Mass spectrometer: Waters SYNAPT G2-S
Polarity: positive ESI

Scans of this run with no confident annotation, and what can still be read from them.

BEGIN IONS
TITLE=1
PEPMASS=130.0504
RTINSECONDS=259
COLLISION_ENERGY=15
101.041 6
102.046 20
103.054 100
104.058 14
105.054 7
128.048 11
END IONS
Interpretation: Formula: undetermined. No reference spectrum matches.

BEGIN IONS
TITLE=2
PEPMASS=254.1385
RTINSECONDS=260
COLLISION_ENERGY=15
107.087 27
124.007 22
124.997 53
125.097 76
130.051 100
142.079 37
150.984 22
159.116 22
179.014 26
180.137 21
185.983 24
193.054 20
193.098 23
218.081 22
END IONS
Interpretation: Ion formula probably C13H20NO4+. Much of the strong signal is not assigned to this ion.

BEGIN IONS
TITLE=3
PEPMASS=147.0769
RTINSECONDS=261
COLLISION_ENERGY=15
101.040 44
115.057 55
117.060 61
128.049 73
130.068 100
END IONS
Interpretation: Ion formula probably C5H11N2O3+. May be an in-source fragment. Much of the strong signal is not assigned to this ion.

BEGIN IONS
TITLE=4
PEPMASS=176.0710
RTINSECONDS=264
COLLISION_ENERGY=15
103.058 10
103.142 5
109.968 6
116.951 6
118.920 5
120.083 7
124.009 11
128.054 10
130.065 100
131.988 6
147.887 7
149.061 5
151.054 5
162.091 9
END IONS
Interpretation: Ion C10H10NO2+, likely [M+H]+ of C10H9NO2; structure open. Estimated probability 0.89.
Candidates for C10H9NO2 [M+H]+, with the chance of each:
- Indole-3-acetic acid, O=C(O)Cc1c[nH]c2ccccc12 0.22
- none of these 0.78
Annotated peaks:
- 130.065: C9H8N+
- 149.061: C9H9O2+

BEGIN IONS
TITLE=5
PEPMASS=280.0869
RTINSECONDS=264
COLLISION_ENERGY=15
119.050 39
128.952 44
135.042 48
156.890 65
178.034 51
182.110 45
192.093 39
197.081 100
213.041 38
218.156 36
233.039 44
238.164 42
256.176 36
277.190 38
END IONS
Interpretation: Precursor loses H3PO4 to 182.110. Formula: undetermined. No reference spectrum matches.

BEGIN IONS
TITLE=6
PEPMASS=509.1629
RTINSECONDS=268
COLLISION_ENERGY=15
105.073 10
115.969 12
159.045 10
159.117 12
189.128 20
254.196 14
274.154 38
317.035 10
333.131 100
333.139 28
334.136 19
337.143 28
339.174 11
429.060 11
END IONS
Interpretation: Ion formula probably C22H30NaO12+. Estimated probability 0.58.
Annotated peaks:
- 159.045: C10H7O2+
- 159.117: C12H15+
- 189.128: C13H17O+
- 333.131: C16H22NaO6+
- 333.139: C11H25O11+

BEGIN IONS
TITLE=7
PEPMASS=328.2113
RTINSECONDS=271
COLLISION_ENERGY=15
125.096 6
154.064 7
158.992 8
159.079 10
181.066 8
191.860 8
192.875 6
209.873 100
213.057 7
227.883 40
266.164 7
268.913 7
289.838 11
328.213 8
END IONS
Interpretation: Ion formula probably C17H30NO5+. The call may need more than this one scan. Much of the strong signal is not assigned to this ion.

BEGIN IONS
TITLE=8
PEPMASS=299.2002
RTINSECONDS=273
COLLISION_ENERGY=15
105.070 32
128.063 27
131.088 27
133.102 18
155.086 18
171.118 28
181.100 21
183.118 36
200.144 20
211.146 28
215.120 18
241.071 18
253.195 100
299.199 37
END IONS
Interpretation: The ion is C20H27O2+.

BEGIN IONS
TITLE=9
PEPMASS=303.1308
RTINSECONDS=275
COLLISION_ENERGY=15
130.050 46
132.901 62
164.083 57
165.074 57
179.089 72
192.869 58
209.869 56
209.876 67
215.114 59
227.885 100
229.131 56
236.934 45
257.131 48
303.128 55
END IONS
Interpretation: Ion formula probably C14H20N2NaO4+. Another ion of the same compound would help confirm this. Much of the strong signal is not assigned to this ion.

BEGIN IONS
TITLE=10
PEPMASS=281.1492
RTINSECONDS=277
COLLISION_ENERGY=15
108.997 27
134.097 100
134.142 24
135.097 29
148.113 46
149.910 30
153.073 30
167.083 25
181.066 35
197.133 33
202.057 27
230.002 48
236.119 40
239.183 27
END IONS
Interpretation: Ion formula probably C14H21N2O4+. This scan alone may not settle the call. Much of the strong signal is not assigned to this ion.

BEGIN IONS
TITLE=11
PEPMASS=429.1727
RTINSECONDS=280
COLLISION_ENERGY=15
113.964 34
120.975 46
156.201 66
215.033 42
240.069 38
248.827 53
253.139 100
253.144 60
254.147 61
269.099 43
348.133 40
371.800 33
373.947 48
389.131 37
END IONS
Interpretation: The ion is C18H30NaO10+. This scan alone may not settle the call. Much of the strong signal is not assigned to this ion.

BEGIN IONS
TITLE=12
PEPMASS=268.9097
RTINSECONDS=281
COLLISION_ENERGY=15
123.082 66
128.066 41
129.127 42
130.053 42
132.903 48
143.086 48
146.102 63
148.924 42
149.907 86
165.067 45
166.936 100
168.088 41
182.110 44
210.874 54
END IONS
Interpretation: Formula: undetermined. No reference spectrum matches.

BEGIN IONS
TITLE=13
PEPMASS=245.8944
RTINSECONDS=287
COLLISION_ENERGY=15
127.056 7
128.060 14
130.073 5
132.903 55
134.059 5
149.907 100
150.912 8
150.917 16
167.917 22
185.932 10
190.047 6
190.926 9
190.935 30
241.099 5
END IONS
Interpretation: Reads as inorganic or metal-containing ion. Estimated probability 0.80.

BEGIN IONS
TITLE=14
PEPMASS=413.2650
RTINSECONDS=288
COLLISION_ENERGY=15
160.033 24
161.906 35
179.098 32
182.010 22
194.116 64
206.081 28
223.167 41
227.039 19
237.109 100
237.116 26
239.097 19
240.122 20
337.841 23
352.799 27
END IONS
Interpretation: Formula: undetermined. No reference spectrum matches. The spectrum may be mixed.

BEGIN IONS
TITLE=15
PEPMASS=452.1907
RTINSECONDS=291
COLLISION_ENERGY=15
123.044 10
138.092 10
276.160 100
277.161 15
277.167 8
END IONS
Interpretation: Ion C22H30NO9+, likely [M+H]+ of C22H29NO9; structure open. Class: Organooxygen compounds. Estimated probability 0.74.
Annotated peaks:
- 123.044: C7H7O2+
- 138.092: C8H12NO+
- 276.160: C16H22NO3+

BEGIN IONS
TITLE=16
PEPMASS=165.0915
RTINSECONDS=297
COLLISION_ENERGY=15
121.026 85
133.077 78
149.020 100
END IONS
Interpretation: The ion is C10H13O2+. This scan alone may not settle the call. Much of the strong signal is not assigned to this ion.

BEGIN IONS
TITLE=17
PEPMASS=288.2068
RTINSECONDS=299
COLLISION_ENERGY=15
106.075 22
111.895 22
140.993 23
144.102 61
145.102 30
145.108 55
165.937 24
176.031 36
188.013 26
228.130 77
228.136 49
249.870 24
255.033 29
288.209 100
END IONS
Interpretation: Low-mass fragments fit 145.102 C11H13+. Formula: undetermined. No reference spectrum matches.

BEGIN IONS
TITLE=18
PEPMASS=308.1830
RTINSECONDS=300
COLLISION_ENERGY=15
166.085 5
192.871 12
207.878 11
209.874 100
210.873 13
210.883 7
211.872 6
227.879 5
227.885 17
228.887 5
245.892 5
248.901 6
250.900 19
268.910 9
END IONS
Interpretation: The ion is C15H27NNaO4+. Another ion of the same compound would help confirm this. Much of the strong signal is not assigned to this ion.

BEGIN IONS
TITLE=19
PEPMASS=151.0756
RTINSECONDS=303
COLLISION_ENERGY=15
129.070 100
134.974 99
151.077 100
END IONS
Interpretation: The ion is C9H11O2+. This scan alone may not settle the call. Much of the strong signal is not assigned to this ion.

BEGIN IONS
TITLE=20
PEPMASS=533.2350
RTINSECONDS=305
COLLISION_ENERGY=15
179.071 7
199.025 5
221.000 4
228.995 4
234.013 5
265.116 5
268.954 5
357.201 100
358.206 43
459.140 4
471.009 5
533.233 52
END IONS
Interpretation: Ion formula probably C26H38NaO10+. Estimated probability 0.83.
Annotated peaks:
- 179.071: C10H11O3+
- 199.025: C8H7O6+
- 228.995: C6H6NaO8+
- 357.201: C20H30NaO4+
- 533.233: C26H38NaO10+ (precursor)

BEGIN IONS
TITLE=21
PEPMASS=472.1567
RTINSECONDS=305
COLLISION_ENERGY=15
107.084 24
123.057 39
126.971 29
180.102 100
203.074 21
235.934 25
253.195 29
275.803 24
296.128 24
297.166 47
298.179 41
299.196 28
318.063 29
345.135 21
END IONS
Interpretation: The ion is C22H27NNaO9+. Another ion of the same compound would help confirm this.

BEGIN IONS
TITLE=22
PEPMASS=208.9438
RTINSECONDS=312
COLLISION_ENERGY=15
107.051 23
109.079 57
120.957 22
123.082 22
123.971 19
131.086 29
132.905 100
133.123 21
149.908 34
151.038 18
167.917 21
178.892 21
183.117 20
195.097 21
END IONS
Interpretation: Formula: undetermined. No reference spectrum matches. The spectrum may be mixed.

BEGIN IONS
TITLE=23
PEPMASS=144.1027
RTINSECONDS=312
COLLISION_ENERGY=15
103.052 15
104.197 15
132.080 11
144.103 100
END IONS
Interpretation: The ion is C7H14NO2+. This scan alone may not settle the call. The spectrum may be mixed.

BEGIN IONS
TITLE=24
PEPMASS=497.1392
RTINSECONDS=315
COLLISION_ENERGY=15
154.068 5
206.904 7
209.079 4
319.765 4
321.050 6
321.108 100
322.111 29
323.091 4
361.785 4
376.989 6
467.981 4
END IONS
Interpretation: Ion formula probably C24H26NaO10+. This scan alone may not settle the call. Estimated probability 0.74.
Annotated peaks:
- 321.108: C18H18NaO4+

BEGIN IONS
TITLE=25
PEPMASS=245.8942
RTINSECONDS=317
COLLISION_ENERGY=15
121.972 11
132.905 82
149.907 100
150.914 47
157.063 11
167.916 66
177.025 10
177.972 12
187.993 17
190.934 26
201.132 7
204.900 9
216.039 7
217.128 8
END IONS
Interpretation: Reads as inorganic or metal-containing ion. Estimated probability 0.80.

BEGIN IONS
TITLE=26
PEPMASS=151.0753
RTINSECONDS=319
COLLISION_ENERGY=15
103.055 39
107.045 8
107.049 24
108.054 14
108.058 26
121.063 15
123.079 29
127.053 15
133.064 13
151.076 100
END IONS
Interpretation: Ion C9H11O2+, likely [M+H]+ of C9H10O2; structure open. Estimated probability 0.71.
Candidates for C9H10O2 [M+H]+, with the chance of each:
- 5a-methyl-6,6a-dihydrocyclopropa[g][1,3]benzodioxole, CC12C=CC3=C(OCO3)C1C2 0.11
- 2,3-dihydrocyclopenta[b]pyran-2-ylmethanol, OCC1CC=C2C=CC=C2O1 0.05
- 5-methyl-8H-cyclohepta[d][1,3]dioxole, CC1=CC2=C(CC=C1)OCO2 0.05
- none of these 0.79
Annotated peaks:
- 103.055: C8H7+
- 107.049: C7H7O+
- 133.064: C9H9O+
- 151.076: C9H11O2+ (precursor)

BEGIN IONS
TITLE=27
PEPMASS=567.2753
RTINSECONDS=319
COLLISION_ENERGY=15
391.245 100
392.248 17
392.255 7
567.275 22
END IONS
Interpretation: Ion C27H44NaO11+, likely [M+Na]+ of C27H44O11; structure open. Estimated probability 0.89.
Annotated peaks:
- 391.245: C21H36NaO5+
- 567.275: C27H44NaO11+ (precursor)

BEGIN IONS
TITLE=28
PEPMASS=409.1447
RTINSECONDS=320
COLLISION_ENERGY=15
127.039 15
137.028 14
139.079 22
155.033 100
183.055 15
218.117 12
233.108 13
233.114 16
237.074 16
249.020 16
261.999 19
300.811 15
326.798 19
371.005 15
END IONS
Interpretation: Precursor loses C6H8O6 to 233.114. Formula: undetermined. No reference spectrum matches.

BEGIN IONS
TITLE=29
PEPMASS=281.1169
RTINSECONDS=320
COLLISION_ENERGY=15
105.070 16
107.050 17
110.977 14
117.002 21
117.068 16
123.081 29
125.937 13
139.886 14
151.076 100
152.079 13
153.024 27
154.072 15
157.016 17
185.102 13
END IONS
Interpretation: Ion formula probably C18H17O3+. This scan alone may not settle the call. Much of the strong signal is not assigned to this ion.
